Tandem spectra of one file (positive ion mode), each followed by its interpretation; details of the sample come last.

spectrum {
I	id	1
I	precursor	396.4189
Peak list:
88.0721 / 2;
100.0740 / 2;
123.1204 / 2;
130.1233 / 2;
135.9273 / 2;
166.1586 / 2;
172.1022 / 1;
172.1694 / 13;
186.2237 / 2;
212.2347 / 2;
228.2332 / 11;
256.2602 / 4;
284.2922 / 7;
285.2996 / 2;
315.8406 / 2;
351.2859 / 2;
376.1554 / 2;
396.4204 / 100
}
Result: Tentative composition C26H54NO+. This scan alone may not settle the call. Retention 616 s.

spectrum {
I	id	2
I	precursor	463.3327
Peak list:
105.0697 / 5 C8H9+;
153.0209 / 5;
157.0160 / 5;
174.9872 / 5;
179.0065 / 4;
185.0488 / 5;
186.9788 / 5;
223.0705 / 4;
225.0460 / 10;
234.0912 / 4 C16H12NO+;
235.0981 / 6;
239.0763 / 7;
251.0824 / 100 C15H11N2O2+;
252.0903 / 28 C15H12N2O2+•;
265.0916 / 5;
278.1127 / 4;
281.0562 / 6;
305.1392 / 7;
322.1729 / 8;
323.2486 / 5 C22H31N2+ loss of C8H12O2;
334.1525 / 4;
350.1944 / 16;
351.2102 / 36;
352.2067 / 12;
363.2115 / 14;
364.1984 / 4;
399.1768 / 4;
463.3340 / 20 C30H43N2O2+ (precursor)
}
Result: Tentative composition C30H43N2O2+. This scan alone may not settle the call. Estimated probability 0.71. Retention 619 s.
Chance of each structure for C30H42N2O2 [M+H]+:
1,4-bis(octylamino)anthracene-9,10-dione, CCCCCCCCNc1ccc(NCCCCCCCC)c2c1C(=O)c1ccccc1C2=O (18%)
1-(2-ethylhexylamino)-4-(octylamino)anthracene-9,10-dione, CCCCCCCCNc1ccc(NCC(CC)CCCC)c2c1C(=O)c1ccccc1C2=O (3%)
other (79%)

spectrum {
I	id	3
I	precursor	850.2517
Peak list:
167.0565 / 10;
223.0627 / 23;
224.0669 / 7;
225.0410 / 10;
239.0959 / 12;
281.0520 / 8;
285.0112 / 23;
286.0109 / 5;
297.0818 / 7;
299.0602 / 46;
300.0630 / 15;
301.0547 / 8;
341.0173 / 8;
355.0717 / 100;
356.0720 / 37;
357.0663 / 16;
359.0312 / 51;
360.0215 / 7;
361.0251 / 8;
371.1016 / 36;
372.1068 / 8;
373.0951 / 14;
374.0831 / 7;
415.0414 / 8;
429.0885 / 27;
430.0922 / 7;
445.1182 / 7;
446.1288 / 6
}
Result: Reads as siloxane background ion. Estimated probability 0.95. Retention 624 s.

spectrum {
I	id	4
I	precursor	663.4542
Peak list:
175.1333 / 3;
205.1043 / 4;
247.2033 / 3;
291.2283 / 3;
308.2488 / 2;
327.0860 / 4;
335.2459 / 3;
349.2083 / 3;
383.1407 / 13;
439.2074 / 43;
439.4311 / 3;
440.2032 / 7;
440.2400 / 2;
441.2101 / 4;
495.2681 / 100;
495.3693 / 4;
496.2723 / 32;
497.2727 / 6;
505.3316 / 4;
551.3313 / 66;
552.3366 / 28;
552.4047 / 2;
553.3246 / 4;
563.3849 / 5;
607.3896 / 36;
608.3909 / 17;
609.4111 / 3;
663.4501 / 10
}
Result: Ion formula C42H64O4P+; adduct and structure open. Retention 669 s.

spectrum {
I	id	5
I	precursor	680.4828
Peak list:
96.0877 / 3;
99.0211 / 2;
383.1445 / 3;
439.2010 / 22 C26H32O4P+;
439.3494 / 2;
440.2216 / 3;
495.2637 / 99 C30H40O4P+ loss of C12H27N;
496.2704 / 34 C30H41O4P+•;
497.2668 / 7;
551.3286 / 100 C34H48O4P+ loss of C8H19N;
552.3314 / 32;
553.3292 / 13 C33H48NO4P+•;
607.3909 / 69 C38H56O4P+ loss of C4H11N;
608.3939 / 35;
609.3967 / 4;
663.4523 / 49 C42H64O4P+ loss of NH3;
663.5494 / 2;
664.4591 / 19 C42H65O4P+•;
665.4781 / 5
}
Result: Likely Tris(2,4-di-tert-butylphenyl)phosphate, CC(C)(C)c1ccc(OP(=O)(Oc2ccc(C(C)(C)C)cc2C(C)(C)C)Oc2ccc(C(C)(C)C)cc2C(C)(C)C)c(C(C)(C)C)c1 (C42H63O4P, [M+NH4]+). Class: Organic phosphoric acids and derivatives. Estimated probability 0.80. Retention 670 s.
Chance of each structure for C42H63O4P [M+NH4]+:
Tris(2,4-di-tert-butylphenyl)phosphate, CC(C)(C)c1ccc(OP(=O)(Oc2ccc(C(C)(C)C)cc2C(C)(C)C)Oc2ccc(C(C)(C)C)cc2C(C)(C)C)c(C(C)(C)C)c1 (80%)
other (20%)

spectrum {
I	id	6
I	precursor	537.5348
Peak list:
177.1169 / 2;
254.2465 / 3;
281.2961 / 16 C18H37N2+;
282.2788 / 100 C18H36NO+;
283.2823 / 20;
299.3060 / 19 C18H39N2O+;
300.3015 / 3;
301.3117 / 2
}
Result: [M+H]+ of C34H68N2O2; a weak lead is N-[2-(hexadecanoylamino)ethyl]hexadecanamide, CCCCCCCCCCCCCCCC(=O)NCCNC(=O)CCCCCCCCCCCCCCC or something close to it. Class: Fatty Acyls. Estimated probability 0.68. Retention 676 s.
Chance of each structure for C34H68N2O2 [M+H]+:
N-[2-(hexadecanoylamino)ethyl]hexadecanamide, CCCCCCCCCCCCCCCC(=O)NCCNC(=O)CCCCCCCCCCCCCCC (68%)
other (32%)

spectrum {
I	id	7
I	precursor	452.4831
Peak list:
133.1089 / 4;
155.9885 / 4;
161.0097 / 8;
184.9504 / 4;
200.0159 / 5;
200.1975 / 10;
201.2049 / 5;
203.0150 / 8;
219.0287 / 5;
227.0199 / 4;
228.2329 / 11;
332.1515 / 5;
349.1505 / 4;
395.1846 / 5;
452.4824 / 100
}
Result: Tentative composition C30H62NO+. Retention 688 s.

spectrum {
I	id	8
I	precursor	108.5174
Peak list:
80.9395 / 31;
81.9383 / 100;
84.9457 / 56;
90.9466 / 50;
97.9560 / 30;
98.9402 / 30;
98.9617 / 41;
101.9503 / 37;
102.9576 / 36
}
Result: Reads as inorganic or metal-containing ion. This scan alone may not settle the call. Estimated probability 0.78. Retention 733 s.

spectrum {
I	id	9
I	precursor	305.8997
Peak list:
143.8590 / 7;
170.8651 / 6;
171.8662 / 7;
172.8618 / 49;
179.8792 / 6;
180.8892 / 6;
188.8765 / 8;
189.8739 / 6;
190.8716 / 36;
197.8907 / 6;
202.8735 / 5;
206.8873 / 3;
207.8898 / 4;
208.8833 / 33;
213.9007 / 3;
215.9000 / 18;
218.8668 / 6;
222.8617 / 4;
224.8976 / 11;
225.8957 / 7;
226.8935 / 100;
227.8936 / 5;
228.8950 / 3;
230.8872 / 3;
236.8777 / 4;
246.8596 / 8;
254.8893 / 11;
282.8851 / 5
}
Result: Reads as inorganic or metal-containing ion. Estimated probability 0.80. Retention 741 s.

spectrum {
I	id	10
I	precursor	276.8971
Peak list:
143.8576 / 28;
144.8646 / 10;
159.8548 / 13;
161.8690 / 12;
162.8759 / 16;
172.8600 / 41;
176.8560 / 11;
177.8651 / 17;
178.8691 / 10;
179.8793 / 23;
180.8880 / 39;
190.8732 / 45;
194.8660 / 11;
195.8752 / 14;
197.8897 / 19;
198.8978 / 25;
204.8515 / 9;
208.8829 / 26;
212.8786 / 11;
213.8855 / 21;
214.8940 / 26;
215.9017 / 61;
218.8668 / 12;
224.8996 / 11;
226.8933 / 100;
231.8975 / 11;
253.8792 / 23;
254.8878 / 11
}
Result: Reads as inorganic or metal-containing ion. Estimated probability 0.80. Retention 742 s.

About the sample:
Organism or sample type: Homo sapiens
MS platform: maXis
Extract: methanol-water (4:1)
Material: breast milk
Clinical group: healthy
Method: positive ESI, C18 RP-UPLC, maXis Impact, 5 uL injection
Keywords: breast milk, GNPS, SEED CMI
